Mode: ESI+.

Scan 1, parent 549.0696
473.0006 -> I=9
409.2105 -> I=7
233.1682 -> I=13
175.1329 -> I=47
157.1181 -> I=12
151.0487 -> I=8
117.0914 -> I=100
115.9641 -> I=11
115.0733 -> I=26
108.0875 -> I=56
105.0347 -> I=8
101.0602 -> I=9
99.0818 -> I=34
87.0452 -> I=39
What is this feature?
Low-mass fragments fit 101.0602 C5H9O2+, 87.0452 C4H7O2+. No confident formula. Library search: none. It comes off at 8.9 min.

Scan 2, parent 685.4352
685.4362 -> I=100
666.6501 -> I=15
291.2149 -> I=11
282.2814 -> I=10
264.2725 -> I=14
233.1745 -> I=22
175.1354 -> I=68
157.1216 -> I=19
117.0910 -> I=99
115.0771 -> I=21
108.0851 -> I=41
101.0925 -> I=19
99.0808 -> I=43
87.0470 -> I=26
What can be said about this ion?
Composition C42H63NaO4P+; not identified further. Another ion of the same compound would help confirm this. It comes off at 9.0 min.

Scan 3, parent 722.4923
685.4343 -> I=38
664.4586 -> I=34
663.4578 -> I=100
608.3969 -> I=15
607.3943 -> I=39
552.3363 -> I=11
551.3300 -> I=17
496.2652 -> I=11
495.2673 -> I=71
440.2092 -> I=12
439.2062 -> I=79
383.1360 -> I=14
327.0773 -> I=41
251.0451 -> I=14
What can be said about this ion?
Tentative composition C44H69NO5P+. Estimated probability 0.58. It comes off at 9.0 min.
Assigned peaks: 327.0773: C18H16O4P+ | 439.2062: C26H32O4P+ | 495.2673: C30H40O4P+ | 496.2652: C29H39NO4P+ | 551.3300: C34H48O4P+ | 552.3363: C34H49O4P+• | 607.3943: C38H56O4P+ | 663.4578: C42H64O4P+

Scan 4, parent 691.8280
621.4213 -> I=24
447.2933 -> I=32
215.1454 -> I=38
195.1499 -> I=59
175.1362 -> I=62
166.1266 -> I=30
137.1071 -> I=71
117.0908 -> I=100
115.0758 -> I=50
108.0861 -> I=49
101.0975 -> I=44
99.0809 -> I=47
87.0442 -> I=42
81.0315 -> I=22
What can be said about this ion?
Low-mass fragments fit 137.1071 C8H13N2+, 115.0758 C6H11O2+, 99.0809 C6H11O+, 87.0442 C4H7O2+. No confident formula. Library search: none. It comes off at 9.0 min.

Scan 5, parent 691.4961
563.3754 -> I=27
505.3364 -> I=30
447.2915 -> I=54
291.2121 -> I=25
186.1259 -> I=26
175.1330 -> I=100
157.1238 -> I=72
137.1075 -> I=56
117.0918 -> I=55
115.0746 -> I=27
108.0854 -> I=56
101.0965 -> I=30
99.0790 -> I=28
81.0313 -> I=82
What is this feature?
Low-mass fragments fit 137.1075 C8H13N2+, 117.0918 C6H13O2+, 101.0965 C6H13O+. No confident formula. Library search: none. It comes off at 9.0 min.

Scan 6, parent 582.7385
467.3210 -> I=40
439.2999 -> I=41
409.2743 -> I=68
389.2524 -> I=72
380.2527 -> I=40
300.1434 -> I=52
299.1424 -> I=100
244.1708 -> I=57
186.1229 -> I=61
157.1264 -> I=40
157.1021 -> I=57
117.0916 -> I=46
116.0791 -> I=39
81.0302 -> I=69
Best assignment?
Low-mass fragments fit 157.1021 C12H13+, 117.0916 C6H13O2+. No confident formula. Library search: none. It comes off at 9.1 min.

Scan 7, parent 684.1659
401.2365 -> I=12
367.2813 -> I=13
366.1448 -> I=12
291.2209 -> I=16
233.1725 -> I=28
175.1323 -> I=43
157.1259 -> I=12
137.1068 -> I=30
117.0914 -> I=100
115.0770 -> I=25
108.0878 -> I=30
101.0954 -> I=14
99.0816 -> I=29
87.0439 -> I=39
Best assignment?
Low-mass fragments fit 137.1068 C8H13N2+, 117.0914 C6H13O2+, 99.0816 C6H11O+, 87.0439 C4H7O2+. No confident formula. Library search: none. It comes off at 9.2 min.

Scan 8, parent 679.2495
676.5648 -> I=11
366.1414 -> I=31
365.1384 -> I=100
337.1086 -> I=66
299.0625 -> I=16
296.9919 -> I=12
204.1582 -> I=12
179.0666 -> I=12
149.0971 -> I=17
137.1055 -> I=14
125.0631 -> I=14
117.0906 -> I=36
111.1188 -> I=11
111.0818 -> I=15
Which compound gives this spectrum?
Low-mass fragments fit 149.0971 C10H13O+. No confident formula. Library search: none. It comes off at 9.2 min.

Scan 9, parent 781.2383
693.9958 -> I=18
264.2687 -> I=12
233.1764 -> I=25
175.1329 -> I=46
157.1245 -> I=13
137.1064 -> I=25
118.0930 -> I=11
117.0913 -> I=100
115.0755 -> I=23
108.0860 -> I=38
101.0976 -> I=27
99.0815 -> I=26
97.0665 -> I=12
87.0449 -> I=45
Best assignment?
Low-mass fragments fit 99.0815 C6H11O+, 87.0449 C4H7O2+. No confident formula. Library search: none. It comes off at 9.4 min.

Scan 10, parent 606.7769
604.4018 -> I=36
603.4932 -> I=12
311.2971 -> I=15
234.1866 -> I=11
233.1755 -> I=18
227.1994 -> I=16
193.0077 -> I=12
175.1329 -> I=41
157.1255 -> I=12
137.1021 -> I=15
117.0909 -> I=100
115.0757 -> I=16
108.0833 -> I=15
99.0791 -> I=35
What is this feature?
No confident formula. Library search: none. It comes off at 9.5 min.

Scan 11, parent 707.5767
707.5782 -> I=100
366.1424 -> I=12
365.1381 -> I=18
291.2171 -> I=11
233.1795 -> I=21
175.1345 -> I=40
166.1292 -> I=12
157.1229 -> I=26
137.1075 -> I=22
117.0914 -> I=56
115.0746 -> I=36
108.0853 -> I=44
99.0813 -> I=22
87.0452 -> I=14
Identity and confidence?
Low-mass fragments fit 157.1229 C9H17O2+, 137.1075 C8H13N2+, 99.0813 C6H11O+, 87.0452 C4H7O2+. No confident formula. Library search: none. It comes off at 9.7 min.

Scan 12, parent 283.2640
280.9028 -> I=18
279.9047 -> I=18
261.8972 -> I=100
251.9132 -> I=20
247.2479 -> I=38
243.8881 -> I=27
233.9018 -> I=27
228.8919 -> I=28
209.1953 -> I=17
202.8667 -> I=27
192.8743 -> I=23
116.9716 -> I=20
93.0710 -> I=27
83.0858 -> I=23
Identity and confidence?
Tentative composition C18H35O2+. Much of the strong signal is not assigned to this ion. It comes off at 9.8 min.

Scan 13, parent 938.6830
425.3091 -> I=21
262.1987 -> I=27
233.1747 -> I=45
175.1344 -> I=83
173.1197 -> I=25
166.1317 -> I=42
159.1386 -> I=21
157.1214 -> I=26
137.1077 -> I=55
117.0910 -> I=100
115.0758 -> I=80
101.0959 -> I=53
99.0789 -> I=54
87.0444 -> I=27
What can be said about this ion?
Low-mass fragments fit 159.1386 C9H19O2+, 137.1077 C8H13N2+, 115.0758 C6H11O2+, 87.0444 C4H7O2+. No confident formula. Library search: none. It comes off at 9.9 min.

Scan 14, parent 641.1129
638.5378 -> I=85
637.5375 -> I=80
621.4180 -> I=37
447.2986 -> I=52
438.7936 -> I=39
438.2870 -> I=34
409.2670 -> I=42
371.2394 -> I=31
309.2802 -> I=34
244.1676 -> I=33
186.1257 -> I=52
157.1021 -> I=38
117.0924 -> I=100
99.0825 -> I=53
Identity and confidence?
Low-mass fragments fit 157.1021 C12H13+. No confident formula. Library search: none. It comes off at 9.9 min.

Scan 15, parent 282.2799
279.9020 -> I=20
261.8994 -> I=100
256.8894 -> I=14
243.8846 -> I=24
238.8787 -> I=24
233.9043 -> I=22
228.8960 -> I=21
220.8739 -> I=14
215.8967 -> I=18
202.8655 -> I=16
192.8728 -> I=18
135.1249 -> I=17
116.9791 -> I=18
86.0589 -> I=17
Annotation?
Tentative composition C18H36NO+. Much of the strong signal is not assigned to this ion. It comes off at 9.9 min.

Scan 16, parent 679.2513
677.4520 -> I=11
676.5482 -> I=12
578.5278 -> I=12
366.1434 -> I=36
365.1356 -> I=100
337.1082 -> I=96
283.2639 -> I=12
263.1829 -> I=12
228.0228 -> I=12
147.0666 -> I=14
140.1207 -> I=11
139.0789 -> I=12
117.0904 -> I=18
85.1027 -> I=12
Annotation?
No confident formula. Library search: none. It comes off at 10.0 min.

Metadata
Source: Homo sapiens
Instrument: maXis
Material: stool
Cesarean delivery: No
Clinical group: rotavirus vaccine non-responder
Extract: 90% ethanol
Treatment: antibiotic use: <1 month
Data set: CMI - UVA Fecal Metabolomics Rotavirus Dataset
